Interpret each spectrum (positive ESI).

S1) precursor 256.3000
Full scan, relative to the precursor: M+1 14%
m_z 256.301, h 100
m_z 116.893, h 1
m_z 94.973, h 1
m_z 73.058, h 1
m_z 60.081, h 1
The ion is C17H38N+. Retention time: 13.8 min. Energy setting: 27.5.

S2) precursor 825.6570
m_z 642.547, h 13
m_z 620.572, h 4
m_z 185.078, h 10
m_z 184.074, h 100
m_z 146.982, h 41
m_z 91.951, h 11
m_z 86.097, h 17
Probably PC O-40:4, C48H90NO7P, as [M+H]+. What was isolated is the M+1 isotope of that ion. The spectrum may be mixed. Retention time: 13.9 min. Energy setting: 27.5.

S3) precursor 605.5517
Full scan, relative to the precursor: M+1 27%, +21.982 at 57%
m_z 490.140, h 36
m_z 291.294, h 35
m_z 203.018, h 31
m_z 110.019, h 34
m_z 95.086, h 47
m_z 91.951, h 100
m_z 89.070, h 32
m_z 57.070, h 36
Ion formula probably C39H73O4+. Much of the strong signal is not assigned to this ion. Retention time: 13.7 min. Energy setting: 27.5.

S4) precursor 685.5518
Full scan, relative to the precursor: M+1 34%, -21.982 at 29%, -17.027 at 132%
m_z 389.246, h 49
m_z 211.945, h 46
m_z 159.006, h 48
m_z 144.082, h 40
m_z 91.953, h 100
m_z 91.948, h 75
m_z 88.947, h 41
Reads as inorganic or metal-containing ion. Retention time: 13.7 min. Energy setting: 27.5.

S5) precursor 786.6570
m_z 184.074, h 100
Probably SM 40:2;O2, C45H89N2O6P, as [M+H]+. What was isolated is the M+1 isotope of that ion. The spectrum may be mixed. Retention time: 13.9 min. Energy setting: 27.5.

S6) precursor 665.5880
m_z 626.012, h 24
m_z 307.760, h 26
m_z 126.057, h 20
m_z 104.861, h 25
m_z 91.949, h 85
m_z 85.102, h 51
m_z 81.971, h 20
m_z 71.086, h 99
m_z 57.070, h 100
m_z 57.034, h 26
By mass alone: 85.102 C6H13+, 71.086 C5H11+, 57.070 C4H9+, 57.034 C3H5O+. Retention time: 13.8 min. Energy setting: 27.5.

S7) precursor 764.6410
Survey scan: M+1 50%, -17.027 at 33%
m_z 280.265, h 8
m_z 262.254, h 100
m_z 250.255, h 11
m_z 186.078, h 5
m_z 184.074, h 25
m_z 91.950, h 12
Probably HexCer 40:2;O2, C46H87NO8, as [M+H-H2O]+. Retention time: 13.9 min. Energy setting: 27.5.
Peaks: m/z 250.255 C17H32N+ | m/z 262.254 C18H32N+ | m/z 280.265 C18H34NO+

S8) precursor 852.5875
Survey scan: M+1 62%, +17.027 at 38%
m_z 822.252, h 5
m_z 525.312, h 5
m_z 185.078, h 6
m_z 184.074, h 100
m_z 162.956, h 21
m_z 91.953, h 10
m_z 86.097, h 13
Tentatively the lipid PC 38:2 (C46H88NO8P, [M+K]+). Another ion of the same compound would help confirm this. Retention time: 13.8 min. Energy setting: 27.5.
Peaks: m/z 86.097 C5H12N+ | m/z 162.956 C2H5KO4P+ | m/z 525.312 C27H51KO5P+

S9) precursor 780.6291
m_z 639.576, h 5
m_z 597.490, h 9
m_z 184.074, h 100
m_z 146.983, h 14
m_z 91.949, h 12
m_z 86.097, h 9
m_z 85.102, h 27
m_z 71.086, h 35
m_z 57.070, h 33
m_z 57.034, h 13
By mass alone: 86.097 C5H12N+, 85.102 C6H13+, 71.086 C5H11+, 57.070 C4H9+, 57.034 C3H5O+. The spectrum may be mixed. Retention time: 13.9 min. Energy setting: 27.5.

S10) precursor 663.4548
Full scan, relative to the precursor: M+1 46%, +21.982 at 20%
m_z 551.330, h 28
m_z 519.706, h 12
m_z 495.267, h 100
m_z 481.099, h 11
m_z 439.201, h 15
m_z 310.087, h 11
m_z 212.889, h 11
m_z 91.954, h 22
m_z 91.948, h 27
Ion formula probably C42H64O4P+. This spectrum alone may not be enough to confirm it. Retention time: 13.6 min. Energy setting: 27.5.
Ranked candidates for C42H63O4P [M+H]+: Tris(2,4-di-tert-butylphenyl)phosphate, CC(C)(C)c1ccc(OP(=O)(Oc2ccc(C(C)(C)C)cc2C(C)(C)C)Oc2ccc(C(C)(C)C)cc2C(C)(C)C)c(C(C)(C)C)c1: 0.49 | tris(3,5-ditert-butylphenyl) phosphate, CC(C)(C)c1cc(OP(=O)(Oc2cc(C(C)(C)C)cc(C(C)(C)C)c2)Oc2cc(C(C)(C)C)cc(C(C)(C)C)c2)cc(C(C)(C)C)c1: 0.05 | something else: 0.46
Peaks: m/z 495.267 C30H40O4P+ | m/z 551.330 C34H48O4P+

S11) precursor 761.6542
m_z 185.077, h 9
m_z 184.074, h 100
Likely formula C43H89N2O6P ([M+H]+, ion C43H90N2O6P+). The spectrum may be mixed. Retention time: 13.8 min. Energy setting: 27.5.
Peaks: m/z 184.074 C5H15NO4P+

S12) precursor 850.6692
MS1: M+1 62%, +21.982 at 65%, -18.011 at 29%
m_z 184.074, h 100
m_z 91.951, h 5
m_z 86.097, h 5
Probably PC O-42:5, C50H92NO7P, as [M+H]+. Retention time: 13.6 min. Energy setting: 27.5.
Peaks: m/z 86.097 C5H12N+ | m/z 184.074 C5H15NO4P+

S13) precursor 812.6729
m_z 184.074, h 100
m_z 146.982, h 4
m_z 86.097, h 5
Probably SM 42:3;O2, C47H91N2O6P, as [M+H]+. What was isolated is the M+1 isotope of that ion. The spectrum may be mixed. Retention time: 13.9 min. Energy setting: 27.5.

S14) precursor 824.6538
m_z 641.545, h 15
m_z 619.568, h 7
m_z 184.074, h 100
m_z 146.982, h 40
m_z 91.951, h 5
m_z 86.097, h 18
Probably PC O-40:4, C48H90NO7P, as [M+H]+. The spectrum may be mixed. Retention time: 13.9 min. Energy setting: 27.5.
Peaks: m/z 86.097 C5H12N+ | m/z 184.074 C5H15NO4P+ | m/z 619.568 C40H75O4+

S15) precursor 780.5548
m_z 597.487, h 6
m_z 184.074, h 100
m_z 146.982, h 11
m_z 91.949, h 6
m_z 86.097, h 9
Probably PC 36:5, C44H78NO8P, as [M+H]+. The spectrum may be mixed. Retention time: 13.6 min. Energy setting: 27.5.
Peaks: m/z 86.097 C5H12N+ | m/z 184.074 C5H15NO4P+

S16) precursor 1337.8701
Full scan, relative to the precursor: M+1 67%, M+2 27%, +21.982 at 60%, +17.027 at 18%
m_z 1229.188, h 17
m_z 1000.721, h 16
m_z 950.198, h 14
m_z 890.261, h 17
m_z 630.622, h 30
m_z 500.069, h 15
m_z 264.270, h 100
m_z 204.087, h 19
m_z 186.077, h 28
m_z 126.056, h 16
Likely formula C68H124N2O23 ([M+H]+, ion C68H125N2O23+). Retention time: 13.6 min. Energy setting: 27.5.
Ranked candidates for C68H124N2O23 [M+H]+: Gb4Cer d18:1/24:1, CCCCCCCCC=CCCCCCCCCCCCCCC(=O)NC(COC1OC(CO)C(OC2OC(CO)C(OC3OC(CO)C(O)C(OC4OC(CO)C(O)C(O)C4NC(C)=O)C3O)C(O)C2O)C(O)C1O)C(O)C=CCCCCCCCCCCCCC: 0.43 | GA1 d18:1/24:1, CCCCCCCCC=CCCCCCCCCCCCCCC(=O)NC(COC1OC(CO)C(OC2OC(CO)C(OC3OC(CO)C(O)C(OC4OC(CO)C(O)C(O)C4O)C3NC(C)=O)C(O)C2O)C(O)C1O)C(O)C=CCCCCCCCCCCCCC: 0.07 | iGb4Cer d18:1/24:1, CCCCCCCCC=CCCCCCCCCCCCCCC(=O)NC(COC1OC(CO)C(OC2OC(CO)C(O)C(OC3OC(CO)C(O)C(OC4OC(CO)C(O)C(O)C4NC(C)=O)C3O)C2O)C(O)C1O)C(O)C=CCCCCCCCCCCCCC: 0.07 | CCCCCCCCC=CCCCCCCCCCCCCCC(=O)NC(COC1OC(CO)C(OC2OC(COC3OC(CO)C(O)C(O)C3NC(C)=O)C(O)C(OC3OC(CO)C(O)C(O)C3O)C2O)C(O)C1O)C(O)C=CCCCCCCCCCCCCC: 0.04 | something else: 0.39
Peaks: m/z 126.056 C6H8NO2+ | m/z 186.077 C8H12NO4+ | m/z 204.087 C8H14NO5+ | m/z 264.270 C18H34N+ | m/z 1000.721 C51H102NO17+

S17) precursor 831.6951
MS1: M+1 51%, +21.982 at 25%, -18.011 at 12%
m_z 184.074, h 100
Ion formula probably C47H96N2O7P+. Another ion of the same compound would help confirm this. Retention time: 13.8 min. Energy setting: 27.5.
Peaks: m/z 184.074 C5H15NO4P+

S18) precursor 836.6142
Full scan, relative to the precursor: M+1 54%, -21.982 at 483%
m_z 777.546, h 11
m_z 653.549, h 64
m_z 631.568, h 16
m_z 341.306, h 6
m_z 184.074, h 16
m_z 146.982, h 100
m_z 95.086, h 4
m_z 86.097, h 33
Likely formula C46H88NO8P ([M+Na]+, ion C46H88NNaO8P+). Retention time: 13.9 min. Energy setting: 27.5.
Peaks: m/z 86.097 C5H12N+ | m/z 95.086 C7H11+ | m/z 146.982 C2H5NaO4P+ | m/z 341.306 C21H41O3+ | m/z 777.546 C43H79NaO8P+

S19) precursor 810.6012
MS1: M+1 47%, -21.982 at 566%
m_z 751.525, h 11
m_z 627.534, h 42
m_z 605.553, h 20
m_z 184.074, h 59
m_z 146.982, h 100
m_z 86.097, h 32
The ion is C44H86NNaO8P+. This scan alone may not settle the call. Retention time: 13.7 min. Energy setting: 27.5.
Peaks: m/z 86.097 C5H12N+ | m/z 146.982 C2H5NaO4P+ | m/z 751.525 C41H77NaO8P+

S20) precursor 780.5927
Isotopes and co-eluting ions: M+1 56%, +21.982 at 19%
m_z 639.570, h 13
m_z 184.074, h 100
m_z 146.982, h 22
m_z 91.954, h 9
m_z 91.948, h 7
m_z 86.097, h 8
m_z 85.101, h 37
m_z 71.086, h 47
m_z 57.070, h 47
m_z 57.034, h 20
Ion formula probably C45H83NO7P+. Class: Glycerophospholipids. Retention time: 13.8 min. Energy setting: 27.5.
Peaks: m/z 57.034 C3H5O+ | m/z 57.070 C4H9+ | m/z 71.086 C5H11+ | m/z 85.101 C6H13+ | m/z 86.097 C5H12N+ | m/z 184.074 C5H15NO4P+ | m/z 639.570 C43H75O3+

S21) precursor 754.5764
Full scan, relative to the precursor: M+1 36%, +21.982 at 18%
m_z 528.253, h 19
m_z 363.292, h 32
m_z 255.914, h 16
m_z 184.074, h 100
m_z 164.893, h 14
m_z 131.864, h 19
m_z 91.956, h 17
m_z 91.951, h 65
Ion formula probably C43H81NO7P+. Much of the strong signal is not assigned to this ion. Retention time: 13.9 min. Energy setting: 27.5.

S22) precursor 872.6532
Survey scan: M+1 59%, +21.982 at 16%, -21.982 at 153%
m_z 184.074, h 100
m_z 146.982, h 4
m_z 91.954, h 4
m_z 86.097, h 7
Ion formula probably C50H92NNaO7P+. Another ion of the same compound would help confirm this. Retention time: 13.6 min. Energy setting: 27.5.
Peaks: m/z 86.097 C5H12N+ | m/z 146.982 C2H5NaO4P+

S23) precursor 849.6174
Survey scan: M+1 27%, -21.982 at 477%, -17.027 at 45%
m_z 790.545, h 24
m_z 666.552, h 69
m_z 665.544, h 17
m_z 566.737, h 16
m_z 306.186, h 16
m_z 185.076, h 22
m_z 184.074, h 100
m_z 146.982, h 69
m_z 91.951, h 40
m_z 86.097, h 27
Neutral losses: C3H9N to 790.545. By mass alone: 86.097 C5H12N+. Retention time: 13.8 min. Energy setting: 27.5.

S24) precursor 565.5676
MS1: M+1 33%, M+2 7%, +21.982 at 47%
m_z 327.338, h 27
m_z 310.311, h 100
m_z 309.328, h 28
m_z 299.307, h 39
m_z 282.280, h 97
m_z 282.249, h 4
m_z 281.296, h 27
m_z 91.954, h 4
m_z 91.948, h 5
[M+H]+ of C36H72N2O2; probably N-[2-(hexadecanoylamino)ethyl]octadecanamide, CCCCCCCCCCCCCCCCCC(=O)NCCNC(=O)CCCCCCCCCCCCCCC or a near isomer. Class: Fatty Acyls. Retention time: 13.8 min. Energy setting: 27.5.
Ranked candidates for C36H72N2O2 [M+H]+: N-[2-(hexadecanoylamino)ethyl]octadecanamide, CCCCCCCCCCCCCCCCCC(=O)NCCNC(=O)CCCCCCCCCCCCCCC: 0.73 | something else: 0.27
Peaks: m/z 281.296 C18H37N2+ | m/z 282.280 C18H36NO+ | m/z 299.307 C18H39N2O+ | m/z 309.328 C20H41N2+ | m/z 310.311 C20H40NO+ | m/z 327.338 C20H43N2O+

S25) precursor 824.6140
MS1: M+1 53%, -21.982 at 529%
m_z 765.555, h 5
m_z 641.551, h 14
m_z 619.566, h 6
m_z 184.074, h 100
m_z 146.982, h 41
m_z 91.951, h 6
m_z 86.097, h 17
Ion formula probably C45H88NNaO8P+. Class: Glycerophospholipids. Retention time: 13.9 min. Energy setting: 27.5.
Peaks: m/z 86.097 C5H12N+ | m/z 146.982 C2H5NaO4P+

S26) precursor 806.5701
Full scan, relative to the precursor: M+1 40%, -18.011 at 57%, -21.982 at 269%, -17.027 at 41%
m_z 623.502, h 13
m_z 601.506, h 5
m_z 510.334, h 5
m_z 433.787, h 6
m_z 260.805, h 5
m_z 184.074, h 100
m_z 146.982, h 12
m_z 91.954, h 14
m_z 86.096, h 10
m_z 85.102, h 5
Likely formula C46H80NO8P ([M+H]+, ion C46H81NO8P+). Retention time: 13.7 min. Energy setting: 27.5.
Peaks: m/z 85.102 C6H13+ | m/z 86.096 C5H12N+ | m/z 184.074 C5H15NO4P+ | m/z 510.334 C28H49NO5P+

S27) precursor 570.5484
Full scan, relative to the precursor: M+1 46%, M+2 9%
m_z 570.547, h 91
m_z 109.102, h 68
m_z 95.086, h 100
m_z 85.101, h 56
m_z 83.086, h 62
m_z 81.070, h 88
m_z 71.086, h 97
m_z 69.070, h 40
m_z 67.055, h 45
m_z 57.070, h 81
By mass alone: 109.102 C8H13+, 95.086 C7H11+, 85.101 C6H13+, 83.086 C6H11+, 81.070 C6H9+, 71.086 C5H11+, 69.070 C5H9+, 67.055 C5H7+, 57.070 C4H9+. Candidate ion formulas, none certain: C35H72NO4+ 0.37. Retention time: 13.8 min. Energy setting: 27.5.

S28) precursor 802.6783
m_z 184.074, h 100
Tentatively the lipid SM 40:2;O2 (C45H89N2O6P, [M+NH4]+). Another ion of the same compound would help confirm this. The spectrum may be mixed. Retention time: 14.0 min. Energy setting: 27.5.
Peaks: m/z 184.074 C5H15NO4P+

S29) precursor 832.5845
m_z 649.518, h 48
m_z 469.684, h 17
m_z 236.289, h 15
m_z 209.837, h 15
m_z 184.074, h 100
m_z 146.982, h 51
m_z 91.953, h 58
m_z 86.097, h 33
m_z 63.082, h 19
Tentatively the lipid PC 40:7 (C48H82NO8P, [M+H]+). This spectrum alone may not be enough to confirm it. The spectrum may be mixed. Retention time: 13.6 min. Energy setting: 27.5.
Peaks: m/z 86.097 C5H12N+ | m/z 184.074 C5H15NO4P+

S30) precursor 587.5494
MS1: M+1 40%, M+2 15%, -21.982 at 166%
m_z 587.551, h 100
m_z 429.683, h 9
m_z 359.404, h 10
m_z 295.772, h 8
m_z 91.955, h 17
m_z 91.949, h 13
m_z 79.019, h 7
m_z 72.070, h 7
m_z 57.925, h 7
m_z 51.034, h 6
The ion is C36H72N2NaO2+. Another ion of the same compound would help confirm this. Retention time: 13.8 min. Energy setting: 27.5.

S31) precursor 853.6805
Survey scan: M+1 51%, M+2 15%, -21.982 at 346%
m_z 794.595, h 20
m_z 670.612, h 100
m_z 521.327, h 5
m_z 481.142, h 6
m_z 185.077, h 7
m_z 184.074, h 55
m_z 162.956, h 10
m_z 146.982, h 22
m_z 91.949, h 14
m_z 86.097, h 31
Ion formula probably C47H95N2NaO7P+. Another ion of the same compound would help confirm this. Retention time: 13.8 min. Energy setting: 27.5.
Peaks: m/z 86.097 C5H12N+ | m/z 146.982 C2H5NaO4P+

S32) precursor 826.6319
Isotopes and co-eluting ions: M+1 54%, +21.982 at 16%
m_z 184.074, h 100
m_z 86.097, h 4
Ion formula probably C47H89NO8P+. Retention time: 13.9 min. Energy setting: 27.5.
Peaks: m/z 86.097 C5H12N+ | m/z 184.074 C5H15NO4P+

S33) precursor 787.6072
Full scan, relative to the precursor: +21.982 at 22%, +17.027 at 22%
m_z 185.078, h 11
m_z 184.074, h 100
The ion is C44H85NO8P+. What was isolated is the M+1 isotope of that ion. Retention time: 13.7 min. Energy setting: 27.5.

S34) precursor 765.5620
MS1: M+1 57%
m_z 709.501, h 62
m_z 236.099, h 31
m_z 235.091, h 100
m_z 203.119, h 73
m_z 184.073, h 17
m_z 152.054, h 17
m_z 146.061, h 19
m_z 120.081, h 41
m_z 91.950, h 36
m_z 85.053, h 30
Neutral losses: C4H8 to 709.501. By mass alone: 120.081 C8H10N+. Retention time: 13.7 min. Energy setting: 27.5.

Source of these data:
Sample origin: Mus musculus
Mass spectrometer: Thermo Q Exactive Orbitrap
Treatment: dimethyl fumarate
Material: blood plasma
Medium: linoleic acid-enriched diet
This injection: chromatography: Reversed phase; Thermo Acclaim C30 (150 x 2.1mm,3um); sample source: Plasma; diet: LA
Dataset: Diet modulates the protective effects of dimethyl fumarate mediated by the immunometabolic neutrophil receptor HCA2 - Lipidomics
